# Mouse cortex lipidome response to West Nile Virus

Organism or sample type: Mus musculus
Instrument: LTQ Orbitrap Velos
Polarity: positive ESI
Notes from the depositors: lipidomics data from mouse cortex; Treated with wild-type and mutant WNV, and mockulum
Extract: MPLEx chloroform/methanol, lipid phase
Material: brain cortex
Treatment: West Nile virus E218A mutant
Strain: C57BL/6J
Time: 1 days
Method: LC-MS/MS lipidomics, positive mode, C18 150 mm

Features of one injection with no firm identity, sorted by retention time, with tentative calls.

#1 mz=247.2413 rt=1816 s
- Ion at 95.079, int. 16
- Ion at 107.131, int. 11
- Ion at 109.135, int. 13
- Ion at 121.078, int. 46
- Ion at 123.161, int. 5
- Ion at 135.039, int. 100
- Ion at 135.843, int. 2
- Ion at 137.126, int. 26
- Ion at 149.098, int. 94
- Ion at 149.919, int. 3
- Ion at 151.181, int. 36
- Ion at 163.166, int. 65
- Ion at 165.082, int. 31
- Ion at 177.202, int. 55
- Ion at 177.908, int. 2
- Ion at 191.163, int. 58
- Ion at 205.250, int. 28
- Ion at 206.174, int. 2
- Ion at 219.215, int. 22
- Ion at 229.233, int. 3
The ion is C18H31+. This scan alone may not settle the call. Some main peaks are unassigned, so the spectrum may be mixed.

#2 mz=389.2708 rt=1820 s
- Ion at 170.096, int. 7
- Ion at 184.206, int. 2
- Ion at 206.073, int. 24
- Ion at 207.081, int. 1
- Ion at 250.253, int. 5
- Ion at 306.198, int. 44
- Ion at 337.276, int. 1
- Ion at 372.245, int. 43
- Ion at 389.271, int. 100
Mass differences fit NH3 to 372.245. By mass alone: 170.096 C12H12N+. Candidate ion formulas, none certain: C24H38ClN2+ (score 0.27, explains 100%). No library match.

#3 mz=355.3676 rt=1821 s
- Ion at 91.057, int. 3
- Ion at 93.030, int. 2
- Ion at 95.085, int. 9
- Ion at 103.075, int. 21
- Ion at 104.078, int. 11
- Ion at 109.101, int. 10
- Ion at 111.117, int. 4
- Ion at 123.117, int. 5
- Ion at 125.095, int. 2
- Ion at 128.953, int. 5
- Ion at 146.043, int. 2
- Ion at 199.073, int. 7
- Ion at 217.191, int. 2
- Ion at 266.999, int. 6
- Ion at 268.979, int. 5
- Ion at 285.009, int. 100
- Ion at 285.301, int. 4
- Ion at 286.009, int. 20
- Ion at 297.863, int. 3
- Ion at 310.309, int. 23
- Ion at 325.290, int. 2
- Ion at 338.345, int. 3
Likely siloxane background ion.

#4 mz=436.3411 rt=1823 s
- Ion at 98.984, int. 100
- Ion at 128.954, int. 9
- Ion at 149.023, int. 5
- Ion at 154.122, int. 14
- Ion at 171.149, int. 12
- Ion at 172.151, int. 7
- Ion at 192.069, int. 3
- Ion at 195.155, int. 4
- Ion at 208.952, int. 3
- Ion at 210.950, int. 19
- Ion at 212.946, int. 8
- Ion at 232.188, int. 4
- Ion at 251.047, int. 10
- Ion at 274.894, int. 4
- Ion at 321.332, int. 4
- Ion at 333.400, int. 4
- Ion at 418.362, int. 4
Best ion formula, uncertain: C26H46NO4+. This scan alone may not settle the call. Some main peaks are unassigned, so the spectrum may be mixed.

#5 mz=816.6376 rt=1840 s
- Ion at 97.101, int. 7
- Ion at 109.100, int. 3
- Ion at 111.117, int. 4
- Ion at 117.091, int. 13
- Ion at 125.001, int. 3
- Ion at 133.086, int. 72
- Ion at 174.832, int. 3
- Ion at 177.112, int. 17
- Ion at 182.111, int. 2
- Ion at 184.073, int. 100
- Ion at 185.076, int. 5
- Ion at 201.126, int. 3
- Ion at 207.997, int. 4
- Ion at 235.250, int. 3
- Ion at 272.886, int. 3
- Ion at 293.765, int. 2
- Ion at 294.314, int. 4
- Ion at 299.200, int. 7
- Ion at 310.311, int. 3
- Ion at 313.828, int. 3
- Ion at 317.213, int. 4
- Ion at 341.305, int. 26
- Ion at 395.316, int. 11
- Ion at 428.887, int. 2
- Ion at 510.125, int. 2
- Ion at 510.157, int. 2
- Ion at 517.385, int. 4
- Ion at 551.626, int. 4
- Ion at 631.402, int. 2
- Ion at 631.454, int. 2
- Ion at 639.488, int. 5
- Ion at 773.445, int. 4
By mass alone: 133.086 C6H13O3+, 117.091 C6H13O2+, 97.101 C7H13+. Possible markers: 133.086 (polyethylene glycol unit). No confident formula. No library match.

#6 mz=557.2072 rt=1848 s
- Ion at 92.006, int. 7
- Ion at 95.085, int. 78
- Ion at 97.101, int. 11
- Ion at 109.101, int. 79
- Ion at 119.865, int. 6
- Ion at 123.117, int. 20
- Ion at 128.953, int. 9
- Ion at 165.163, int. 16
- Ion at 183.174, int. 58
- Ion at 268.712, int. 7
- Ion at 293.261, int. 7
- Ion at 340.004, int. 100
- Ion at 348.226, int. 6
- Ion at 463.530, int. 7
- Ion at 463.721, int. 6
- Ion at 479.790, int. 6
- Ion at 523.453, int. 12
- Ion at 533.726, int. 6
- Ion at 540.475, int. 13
By mass alone: 165.163 C12H21+, 123.117 C9H15+, 109.101 C8H13+, 97.101 C7H13+, 95.085 C7H11+. No confident formula. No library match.

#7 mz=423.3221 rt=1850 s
- Ion at 90.943, int. 1
- Ion at 90.946, int. 1
- Ion at 95.085, int. 11 = C7H11+
- Ion at 97.101, int. 8 = C7H13+
- Ion at 109.101, int. 11 = C8H13+
- Ion at 111.117, int. 6 = C8H15+
- Ion at 121.101, int. 2 = C9H13+
- Ion at 123.116, int. 6 = C9H15+
- Ion at 125.132, int. 1 = C9H17+
- Ion at 128.954, int. 1
- Ion at 135.117, int. 2 = C10H15+
- Ion at 137.132, int. 3 = C10H17+
- Ion at 149.133, int. 2 = C11H17+
- Ion at 151.148, int. 2 = C11H19+
- Ion at 153.922, int. 1
- Ion at 154.127, int. 1
- Ion at 161.132, int. 1 = C12H17+
- Ion at 163.148, int. 2 = C12H19+
- Ion at 165.162, int. 1
- Ion at 175.150, int. 1
- Ion at 175.945, int. 1
- Ion at 177.165, int. 1
- Ion at 179.179, int. 1 = C13H23+
- Ion at 305.319, int. 4 = C22H41+
- Ion at 315.303, int. 4
- Ion at 323.331, int. 2
- Ion at 329.952, int. 1
- Ion at 333.315, int. 10 = C23H41O+ (C4H3NaO lost)
- Ion at 341.241, int. 1
- Ion at 351.325, int. 5
- Ion at 369.335, int. 6
- Ion at 405.316, int. 1
- Ion at 405.375, int. 1
- Ion at 423.322, int. 100 = C27H44NaO2+ (precursor)
Best ion formula, uncertain: C27H44NaO2+. Another ion of the same compound would help confirm this.

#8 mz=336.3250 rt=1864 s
- Ion at 93.070, int. 9 = C7H9+
- Ion at 95.086, int. 56 = C7H11+
- Ion at 97.065, int. 8 = C6H9O+
- Ion at 97.101, int. 35 = C7H13+
- Ion at 100.076, int. 13 = C5H10NO+
- Ion at 107.086, int. 13 = C8H11+
- Ion at 109.101, int. 48 = C8H13+
- Ion at 111.080, int. 9 = C7H11O+
- Ion at 111.117, int. 20 = C8H15+
- Ion at 114.091, int. 20 = C6H12NO+
- Ion at 119.085, int. 9 = C9H11+
- Ion at 121.101, int. 28 = C9H13+
- Ion at 123.117, int. 33 = C9H15+
- Ion at 125.096, int. 10 = C8H13O+
- Ion at 128.107, int. 18 = C7H14NO+
- Ion at 133.101, int. 17 = C10H13+
- Ion at 135.117, int. 28 = C10H15+
- Ion at 137.132, int. 19 = C10H17+
- Ion at 139.112, int. 9 = C9H15O+
- Ion at 142.122, int. 14 = C8H16NO+
- Ion at 147.117, int. 16 = C11H15+
- Ion at 149.132, int. 21 = C11H17+
- Ion at 151.148, int. 11 = C11H19+
- Ion at 156.138, int. 10 = C9H18NO+
- Ion at 161.132, int. 17 = C12H17+
- Ion at 163.148, int. 15 = C12H19+
- Ion at 170.154, int. 10 = C10H20NO+
- Ion at 175.148, int. 15 = C13H19+
- Ion at 177.164, int. 9 = C13H21+
- Ion at 189.163, int. 10
- Ion at 203.179, int. 8
- Ion at 205.195, int. 11 = C15H25+
- Ion at 219.210, int. 8 = C16H27+
- Ion at 301.289, int. 68 = C22H37+ (H2O + NH3 lost)
- Ion at 319.299, int. 100 = C22H39O+ (NH3 lost)
- Ion at 336.326, int. 98 = C22H42NO+ (precursor)
Tentatively the lipid FA 22:2 amide (C22H41NO, [M+H]+).

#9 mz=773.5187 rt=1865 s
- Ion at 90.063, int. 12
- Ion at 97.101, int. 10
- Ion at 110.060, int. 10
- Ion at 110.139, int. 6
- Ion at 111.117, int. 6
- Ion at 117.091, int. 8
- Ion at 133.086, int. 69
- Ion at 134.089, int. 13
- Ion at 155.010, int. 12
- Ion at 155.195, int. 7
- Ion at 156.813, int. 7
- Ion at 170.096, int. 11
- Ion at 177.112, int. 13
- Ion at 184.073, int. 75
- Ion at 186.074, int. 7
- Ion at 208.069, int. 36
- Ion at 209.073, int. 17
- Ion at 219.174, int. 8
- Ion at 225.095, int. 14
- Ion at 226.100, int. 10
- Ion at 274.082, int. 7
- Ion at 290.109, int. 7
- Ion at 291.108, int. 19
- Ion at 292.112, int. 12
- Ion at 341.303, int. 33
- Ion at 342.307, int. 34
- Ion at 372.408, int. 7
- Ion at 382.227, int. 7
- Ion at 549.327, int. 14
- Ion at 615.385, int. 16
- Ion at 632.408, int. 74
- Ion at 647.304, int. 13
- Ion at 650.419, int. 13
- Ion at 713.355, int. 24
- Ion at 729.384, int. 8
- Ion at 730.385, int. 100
By mass alone: 170.096 C12H12N+, 133.086 C6H13O3+, 117.091 C6H13O2+, 111.117 C8H15+, 110.060 C6H8NO+, 97.101 C7H13+. Possible markers: 133.086 (polyethylene glycol unit). No confident formula. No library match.

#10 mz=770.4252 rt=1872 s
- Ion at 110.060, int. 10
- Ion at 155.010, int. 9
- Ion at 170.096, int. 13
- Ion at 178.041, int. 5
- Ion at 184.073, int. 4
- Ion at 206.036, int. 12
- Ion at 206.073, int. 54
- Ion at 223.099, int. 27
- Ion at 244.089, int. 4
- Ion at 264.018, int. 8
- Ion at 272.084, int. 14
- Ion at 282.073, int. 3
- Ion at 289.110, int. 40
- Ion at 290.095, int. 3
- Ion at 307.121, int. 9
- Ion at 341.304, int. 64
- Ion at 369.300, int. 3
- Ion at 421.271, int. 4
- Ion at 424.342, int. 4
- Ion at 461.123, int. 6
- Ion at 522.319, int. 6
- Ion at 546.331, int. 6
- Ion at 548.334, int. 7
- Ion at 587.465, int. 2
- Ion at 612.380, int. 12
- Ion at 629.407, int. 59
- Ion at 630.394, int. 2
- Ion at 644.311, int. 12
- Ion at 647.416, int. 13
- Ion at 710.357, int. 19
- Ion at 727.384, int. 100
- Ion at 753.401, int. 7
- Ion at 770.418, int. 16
Mass differences fit C2H8NO4P to 629.407. By mass alone: 170.096 C12H12N+, 110.060 C6H8NO+. No confident formula. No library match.

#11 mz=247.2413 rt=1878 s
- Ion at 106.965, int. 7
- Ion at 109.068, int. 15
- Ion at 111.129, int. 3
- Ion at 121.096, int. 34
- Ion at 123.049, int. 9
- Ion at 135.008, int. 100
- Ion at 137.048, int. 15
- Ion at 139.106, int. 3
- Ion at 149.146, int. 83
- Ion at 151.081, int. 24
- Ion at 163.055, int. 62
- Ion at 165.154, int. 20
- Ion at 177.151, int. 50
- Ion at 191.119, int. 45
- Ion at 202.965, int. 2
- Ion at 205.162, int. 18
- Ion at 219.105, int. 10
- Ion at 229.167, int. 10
The ion is C18H31+. This scan alone may not settle the call. Some main peaks are unassigned, so the spectrum may be mixed.

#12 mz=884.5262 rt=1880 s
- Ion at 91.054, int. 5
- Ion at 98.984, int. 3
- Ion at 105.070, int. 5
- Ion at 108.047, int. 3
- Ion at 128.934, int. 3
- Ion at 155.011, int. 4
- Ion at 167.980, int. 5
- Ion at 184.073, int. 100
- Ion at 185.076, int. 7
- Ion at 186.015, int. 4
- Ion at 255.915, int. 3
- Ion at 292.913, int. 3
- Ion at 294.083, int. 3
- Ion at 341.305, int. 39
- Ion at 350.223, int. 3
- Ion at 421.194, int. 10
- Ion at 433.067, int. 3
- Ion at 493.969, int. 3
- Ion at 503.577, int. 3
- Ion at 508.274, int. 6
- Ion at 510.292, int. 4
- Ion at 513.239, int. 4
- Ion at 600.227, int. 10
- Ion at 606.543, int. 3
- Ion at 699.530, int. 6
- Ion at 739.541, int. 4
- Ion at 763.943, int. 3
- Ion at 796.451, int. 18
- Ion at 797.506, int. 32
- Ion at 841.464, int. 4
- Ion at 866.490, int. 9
By mass alone: 105.070 C8H9+, 91.054 C7H7+. No confident formula. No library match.

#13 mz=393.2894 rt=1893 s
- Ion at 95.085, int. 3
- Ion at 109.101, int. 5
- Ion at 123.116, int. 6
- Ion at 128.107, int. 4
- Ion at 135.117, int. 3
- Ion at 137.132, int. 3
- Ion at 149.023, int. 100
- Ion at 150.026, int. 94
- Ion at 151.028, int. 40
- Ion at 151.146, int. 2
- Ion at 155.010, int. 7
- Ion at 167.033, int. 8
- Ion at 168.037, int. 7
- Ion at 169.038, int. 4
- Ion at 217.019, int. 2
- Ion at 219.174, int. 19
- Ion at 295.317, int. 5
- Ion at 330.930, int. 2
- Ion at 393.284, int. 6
Best ion formula, uncertain: C24H39O4+. What was isolated is the M+2 isotope of that ion.

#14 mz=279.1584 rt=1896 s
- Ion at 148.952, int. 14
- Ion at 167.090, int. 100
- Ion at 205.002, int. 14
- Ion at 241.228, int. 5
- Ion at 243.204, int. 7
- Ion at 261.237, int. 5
The ion is C16H23O4+. This scan alone may not settle the call. Some main peaks are unassigned, so the spectrum may be mixed.

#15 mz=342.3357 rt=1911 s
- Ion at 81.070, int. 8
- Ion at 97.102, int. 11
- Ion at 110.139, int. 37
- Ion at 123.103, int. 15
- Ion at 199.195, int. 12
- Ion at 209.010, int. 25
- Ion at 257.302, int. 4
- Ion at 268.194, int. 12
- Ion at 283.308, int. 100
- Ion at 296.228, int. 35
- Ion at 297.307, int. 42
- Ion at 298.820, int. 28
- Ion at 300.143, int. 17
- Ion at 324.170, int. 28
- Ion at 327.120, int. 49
The ion is C21H44NO2+. This scan alone may not settle the call. Some main peaks are unassigned, so the spectrum may be mixed.

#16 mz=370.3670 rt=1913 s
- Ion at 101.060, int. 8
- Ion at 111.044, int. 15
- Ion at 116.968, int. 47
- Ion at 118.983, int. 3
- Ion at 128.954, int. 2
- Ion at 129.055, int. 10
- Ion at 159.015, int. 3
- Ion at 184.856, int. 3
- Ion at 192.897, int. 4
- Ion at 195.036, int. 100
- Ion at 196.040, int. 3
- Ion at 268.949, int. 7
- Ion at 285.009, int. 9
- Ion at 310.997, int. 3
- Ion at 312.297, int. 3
Best ion formula, uncertain: C23H48NO2+. This scan alone may not settle the call. Some main peaks are unassigned, so the spectrum may be mixed.
